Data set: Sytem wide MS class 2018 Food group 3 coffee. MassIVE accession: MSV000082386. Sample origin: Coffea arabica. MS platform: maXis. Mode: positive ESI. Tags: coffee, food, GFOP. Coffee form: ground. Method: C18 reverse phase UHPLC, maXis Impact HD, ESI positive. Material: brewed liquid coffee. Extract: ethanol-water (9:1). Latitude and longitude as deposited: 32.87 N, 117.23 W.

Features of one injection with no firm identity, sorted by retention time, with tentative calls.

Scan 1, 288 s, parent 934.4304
205.0971:297 <C11H13N2O2+>;
231.0968:356;
325.1871:620;
352.1654:412;
353.1791:514;
436.2204:999;
437.2210:290;
454.2310:759;
455.2334:260;
565.2604:956;
566.2657:396;
583.2724:693;
730.3453:322;
731.3447:271
Annotation: Ion formula probably C45H60N9O13+. Confidence 0.65.

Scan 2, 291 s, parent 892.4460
86.0966:64 <C5H12N+>;
120.0807:177 <C8H10N+>;
199.1075:107 <C9H15N2O3+>;
227.1019:249;
228.1062:52;
293.1098:52;
311.1272:65;
372.1929:117;
390.1686:39;
408.1770:999;
409.1794:244;
410.1794:38;
457.2811:46;
485.2830:50
Annotation: C45H62N7O12+; most likely C45H61N7O12 as [M+H]+. No structure assigned. Confidence 0.77.

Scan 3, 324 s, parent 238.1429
93.0711:35;
108.0803:48 <C7H10N+>;
109.0651:140 <C7H9O+>;
119.0858:63 <C9H11+>;
135.0999:36;
136.1121:256 <C9H14N+>;
137.0939:61;
148.0755:239 <C9H10NO+ loss of C4H10O2>;
149.0824:51;
150.1283:64 <C10H16N+ loss of C3H4O3>;
162.0916:46 <C10H12NO+ loss of C3H8O2>;
178.1218:999 <C11H16NO+ loss of C2H4O2>;
179.1269:52;
238.1433:116 <C13H20NO3+ (precursor)>
Annotation: C13H20NO3+; most likely C13H19NO3 as [M+H]+. No structure assigned. Confidence 0.85.

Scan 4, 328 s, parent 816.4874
86.0968:128 <C5H12N+>;
136.0752:999 <C8H10NO+>;
137.0782:96;
235.1071:93 <C12H15N2O3+>;
245.1852:107 <C12H25N2O3+>;
338.2075:506;
339.2098:100;
348.1913:91;
473.2764:273;
501.2704:781;
502.2737:261;
572.3084:665 <C29H42N5O7+>;
573.3101:277;
685.3925:103
Annotation: C41H66N7O10+; most likely C41H65N7O10 as [M+H]+. No structure assigned. Confidence 0.75.

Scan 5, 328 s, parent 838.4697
86.0977:12;
136.0750:13 <C8H10NO+>;
338.2038:14;
427.7238:12;
461.2036:12;
501.2805:18;
612.2971:19;
679.3703:25;
707.3676:15;
725.3848:101;
726.3837:55;
835.3345:15;
836.4238:19;
838.4689:999 <C41H65N7NaO10+ (precursor)>
Annotation: C41H65N7NaO10+; most likely C41H65N7O10 as [M+Na]+. No structure assigned. This scan alone may not settle the call. Confidence 0.77.

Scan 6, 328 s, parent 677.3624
120.0815:8 <C8H10N+>;
250.1516:19;
347.1636:11;
422.2055:20;
423.2083:14;
494.2723:123;
495.2759:37;
632.3466:14;
633.3574:8;
675.2089:8;
675.2542:7;
675.2971:7;
675.3270:8;
677.3635:999 <C34H50N6NaO7+ (precursor)>
Annotation: Ion formula probably C34H50N6NaO7+. Confidence 0.67.

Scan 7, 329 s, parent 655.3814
70.0654:168 <C4H8N+>;
156.1018:54 <C8H14NO2+>;
183.1488:564 <C10H19N2O+>;
184.1532:82;
211.1440:242 <C11H19N2O2+>;
217.1318:66;
228.1698:696 <C11H22N3O2+>;
229.1678:133 <C15H21N2+>;
253.1504:50 <C8H21N4O5+>;
281.1494:999;
282.1556:172;
428.2200:355 <C23H30N3O5+>;
429.2230:97;
525.2717:131
Annotation: C34H51N6O7+; most likely C34H50N6O7 as [M+H]+. No structure assigned. Confidence 0.86.

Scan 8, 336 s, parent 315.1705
103.0532:38;
105.0711:33;
107.0498:32;
137.0709:71 <C7H9N2O+>;
138.0776:206 <C7H10N2O+•>;
151.0841:67;
152.0943:83;
166.1112:51;
167.1169:999 <C9H15N2O+>;
168.1212:110;
271.1801:104 <C17H23N2O+ loss of CO2>;
315.1697:137 <C18H23N2O3+ (precursor)>
Annotation: Ion formula probably C18H23N2O3+. Confidence 0.59.

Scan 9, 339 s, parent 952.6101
225.1230:332 <C11H17N2O3+>;
310.2113:181;
338.2064:614;
437.2769:702;
520.3106:581;
521.3121:216;
538.3253:368;
539.3235:198;
619.3800:999;
620.3837:296;
637.3892:203;
708.4303:788;
709.4347:369;
821.5114:223
Annotation: Ion formula probably C46H82N9O12+. Confidence 0.54.

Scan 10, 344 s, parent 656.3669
70.0651:126 <C4H8N+>;
156.1036:42;
183.1475:42;
217.1331:34;
229.1542:999 <C11H21N2O3+>;
230.1568:194;
281.1494:487 <C14H21N2O4+>;
282.1537:83;
428.2162:61
Annotation: Ion formula probably C34H50N5O8+. Confidence 0.61.

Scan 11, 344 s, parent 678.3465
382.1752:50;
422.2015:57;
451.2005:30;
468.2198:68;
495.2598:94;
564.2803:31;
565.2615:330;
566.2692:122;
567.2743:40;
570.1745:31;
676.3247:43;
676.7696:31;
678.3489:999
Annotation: Ion formula probably C34H49N5NaO8+. Confidence 0.60.

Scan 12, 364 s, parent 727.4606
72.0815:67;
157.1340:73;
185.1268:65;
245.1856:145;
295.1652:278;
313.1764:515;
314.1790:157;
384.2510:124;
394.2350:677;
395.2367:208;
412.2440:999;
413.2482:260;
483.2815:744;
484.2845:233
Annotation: Small ions: 157.1340 C8H17N2O+, 72.0815 C4H10N+. No confident formula. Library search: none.

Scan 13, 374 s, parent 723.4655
86.0967:284 <C5H12N+>;
173.0910:352 <C7H13N2O3+>;
297.2154:127;
298.2204:39;
325.2120:999;
326.2162:189;
438.2974:743;
439.3002:230;
477.1212:39;
551.3778:104
Annotation: C36H63N6O9+; most likely C36H62N6O9 as [M+H]+. No structure assigned. Confidence 0.71.

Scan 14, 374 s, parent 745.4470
432.2888:32 <C27H39NNaO2+>;
437.1948:52;
534.3328:41;
545.3651:31;
688.4337:36 <C35H61N4NaO8+•>;
745.4485:999 <C36H62N6NaO9+ (precursor)>
Annotation: Ion formula probably C36H62N6NaO9+. This ion alone may not settle the call. Confidence 0.70.

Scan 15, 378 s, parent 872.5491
86.0971:64 <C5H12N+>;
155.0803:44 <C7H11N2O2+>;
186.1483:55 <C10H20NO2+>;
214.1421:68;
320.1585:317;
327.2276:999;
328.2315:169;
329.2327:48;
433.2432:78;
437.1846:46;
440.3117:552;
441.3160:264;
553.3951:144;
554.3967:107
Annotation: C45H74N7O10+; most likely C45H73N7O10 as [M+H]+. No structure assigned. Class: Carboxylic acids and derivatives. Confidence 0.80.
